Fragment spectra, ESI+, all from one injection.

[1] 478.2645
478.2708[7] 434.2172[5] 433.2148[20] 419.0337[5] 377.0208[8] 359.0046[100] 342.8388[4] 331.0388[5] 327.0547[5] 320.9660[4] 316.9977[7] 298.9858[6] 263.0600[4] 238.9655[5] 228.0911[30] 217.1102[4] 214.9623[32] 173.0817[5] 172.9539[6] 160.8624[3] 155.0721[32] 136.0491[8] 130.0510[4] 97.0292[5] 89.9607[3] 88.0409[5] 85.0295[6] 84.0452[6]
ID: Small ions: 97.0292 C5H5O2+, 85.0295 C4H5O2+, 84.0452 C4H6NO+. Eluted at 17 s.

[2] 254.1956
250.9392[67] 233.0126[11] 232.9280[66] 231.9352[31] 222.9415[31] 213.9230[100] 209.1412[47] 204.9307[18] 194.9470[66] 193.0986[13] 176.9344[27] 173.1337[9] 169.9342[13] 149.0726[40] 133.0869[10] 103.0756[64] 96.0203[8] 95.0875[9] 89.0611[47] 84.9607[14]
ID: No annotation. Eluted at 16 s.

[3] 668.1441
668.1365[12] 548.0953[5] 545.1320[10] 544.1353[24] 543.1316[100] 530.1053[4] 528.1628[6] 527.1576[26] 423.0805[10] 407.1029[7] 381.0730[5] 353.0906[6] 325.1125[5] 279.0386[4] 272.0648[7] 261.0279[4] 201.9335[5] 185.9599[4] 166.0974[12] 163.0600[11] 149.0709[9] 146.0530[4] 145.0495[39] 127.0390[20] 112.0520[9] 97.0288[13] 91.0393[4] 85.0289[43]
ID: Small ions: 166.0974 C8H12N3O+, 85.0289 C4H5O2+. Eluted at 21 s.

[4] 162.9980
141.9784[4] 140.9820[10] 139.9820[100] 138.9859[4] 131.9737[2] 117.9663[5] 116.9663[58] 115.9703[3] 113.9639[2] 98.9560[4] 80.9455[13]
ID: Reads as inorganic or metal-containing ion. Eluted at 14 s.

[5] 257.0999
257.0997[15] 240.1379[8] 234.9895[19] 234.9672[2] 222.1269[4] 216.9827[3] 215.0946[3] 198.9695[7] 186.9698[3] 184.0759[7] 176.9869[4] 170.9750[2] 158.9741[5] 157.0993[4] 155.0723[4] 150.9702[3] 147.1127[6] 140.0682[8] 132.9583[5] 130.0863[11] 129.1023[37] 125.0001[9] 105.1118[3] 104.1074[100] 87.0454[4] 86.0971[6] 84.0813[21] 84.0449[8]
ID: Small ions: 147.1127 C6H15N2O2+, 104.1074 C5H14NO+, 86.0971 C5H12N+, 84.0813 C5H10N+, 84.0449 C4H6NO+. Possible markers: 104.1074 (choline), 84.0813 (lysine or pipecolate immonium). Eluted at 17 s.

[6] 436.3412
413.1460[3] 217.1092[3] 175.0873[3] 174.0850[3] 173.0824[9] 167.0361[22] 158.0806[2] 157.0758[8] 156.0761[16] 155.0706[31] 150.0287[11] 149.0232[100](C8H5O3+) 111.0451[5](C6H7O2+)
ID: Likely formula C26H42O4 ([M+NH4]+, ion C26H46NO4+). A better scan would help confirm this. Eluted at 13 s.
Chance of each structure for C26H42O4 [M+NH4]+: Dinonyl phthalate, CCCCCCCCCOC(=O)c1ccccc1C(=O)OCCCCCCCCC (0.07) | dinonan-2-yl benzene-1,3-dicarboxylate, CCCCCCCC(C)OC(=O)c1cccc(C(=O)OC(C)CCCCCCC)c1 (0.03) | not listed (0.90)

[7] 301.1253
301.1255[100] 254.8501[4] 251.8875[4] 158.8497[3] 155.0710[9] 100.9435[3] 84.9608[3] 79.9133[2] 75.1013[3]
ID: Ion formula probably C12H22NaO7+. A better scan would help confirm this. Eluted at 14 s.

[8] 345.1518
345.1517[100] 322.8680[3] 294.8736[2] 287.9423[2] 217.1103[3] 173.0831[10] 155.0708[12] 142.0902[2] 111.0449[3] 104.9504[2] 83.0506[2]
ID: Composition C14H26NaO8+; not identified further. This ion alone may not settle the call. Eluted at 16 s.

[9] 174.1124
174.1123[100](precursor) 165.0069[6] 158.0923[3] 155.0700[4] 151.9395[2] 146.9982[2] 146.9611[2] 146.0812[2](C6H12NO3+ (C2H4 lost)) 130.0989[3] 130.0878[4] 130.0497[3](C5H8NO3+ (C3H8 lost)) 130.0323[3] 129.0546[2](C6H9O3+ (C2H7N lost)) 128.9522[2] 120.9810[1] 119.0017[7] 116.0708[8](C5H10NO2+ (C3H6O lost)) 115.1001[4] 114.0915[19](C6H12NO+ (C2H4O2 lost)) 113.9639[1] 111.0443[3](C6H7O2+ (C2H9NO lost)) 102.9705[2] 101.0599[2](C5H9O2+ (C3H7NO lost)) 100.9913[6] 100.0760[14](C5H10NO+ (C3H6O2 lost)) 84.9602[8] 84.0449[7](C4H6NO+ (C4H10O2 lost)) 83.0496[2](C5H7O+ (C3H9NO2 lost))
ID: Likely formula C8H15NO3 ([M+H]+, ion C8H16NO3+). Eluted at 25 s.

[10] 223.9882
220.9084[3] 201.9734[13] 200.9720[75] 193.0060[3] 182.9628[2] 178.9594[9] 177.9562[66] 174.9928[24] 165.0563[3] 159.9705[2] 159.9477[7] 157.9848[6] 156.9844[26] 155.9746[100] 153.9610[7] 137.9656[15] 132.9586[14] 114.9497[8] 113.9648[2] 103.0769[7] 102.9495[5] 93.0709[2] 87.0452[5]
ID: Reads as inorganic or metal-containing ion. Eluted at 13 s.

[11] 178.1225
178.1224[100](precursor) 174.9847[10] 172.9526[4] 156.9769[3] 155.9747[19] 142.9682[1] 141.9606[3] 137.9656[3] 134.9752[2] 132.9589[4] 132.1035[2] 131.9752[1] 126.9727[1] 121.0663[1] 120.0526[5] 119.0492[48](C8H7O+ (C3H9N lost)) 118.9441[1] 102.9496[3] 96.9387[1] 91.0546[13](C7H7+ (C4H9NO lost)) 88.0232[2]
ID: Ion formula probably C11H16NO+. Eluted at 12 s.

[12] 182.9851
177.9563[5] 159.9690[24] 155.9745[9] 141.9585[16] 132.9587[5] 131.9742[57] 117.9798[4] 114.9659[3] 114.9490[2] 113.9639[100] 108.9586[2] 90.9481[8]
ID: Reads as inorganic or metal-containing ion. Eluted at 12 s.

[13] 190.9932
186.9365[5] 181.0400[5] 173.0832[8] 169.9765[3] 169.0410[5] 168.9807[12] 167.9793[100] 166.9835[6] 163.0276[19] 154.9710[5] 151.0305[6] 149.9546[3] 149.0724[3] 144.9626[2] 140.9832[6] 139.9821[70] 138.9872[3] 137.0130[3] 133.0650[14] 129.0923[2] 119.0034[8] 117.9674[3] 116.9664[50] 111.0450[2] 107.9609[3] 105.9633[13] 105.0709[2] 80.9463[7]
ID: Reads as inorganic or metal-containing ion. Eluted at 14 s.

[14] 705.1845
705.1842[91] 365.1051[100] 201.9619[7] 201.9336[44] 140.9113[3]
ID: Unassigned. Eluted at 19 s.

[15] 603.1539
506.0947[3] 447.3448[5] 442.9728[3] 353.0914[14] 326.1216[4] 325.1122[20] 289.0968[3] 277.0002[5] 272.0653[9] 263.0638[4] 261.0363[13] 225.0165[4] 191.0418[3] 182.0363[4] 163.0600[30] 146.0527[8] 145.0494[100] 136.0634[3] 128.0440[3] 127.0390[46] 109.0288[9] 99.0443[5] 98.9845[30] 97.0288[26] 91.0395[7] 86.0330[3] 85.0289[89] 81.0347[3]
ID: Candidate ion formulas, none certain: C18H36O20P+ (score 0.13, explains 94%). Small ions: 91.0395 C3H7O3+, 85.0289 C4H5O2+. Eluted at 24 s.

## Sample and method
Sample origin: Homo sapiens
Instrument: Q Exactive
Preparation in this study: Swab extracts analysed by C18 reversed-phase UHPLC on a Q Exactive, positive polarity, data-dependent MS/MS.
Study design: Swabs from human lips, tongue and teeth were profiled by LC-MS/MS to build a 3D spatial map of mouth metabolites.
Method: C18 RP-UHPLC, Q Exactive, positive mode
Material: mouth swab
Title: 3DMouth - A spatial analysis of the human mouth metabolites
Tags: Human, Swab, Mouth, Teeth
Accession: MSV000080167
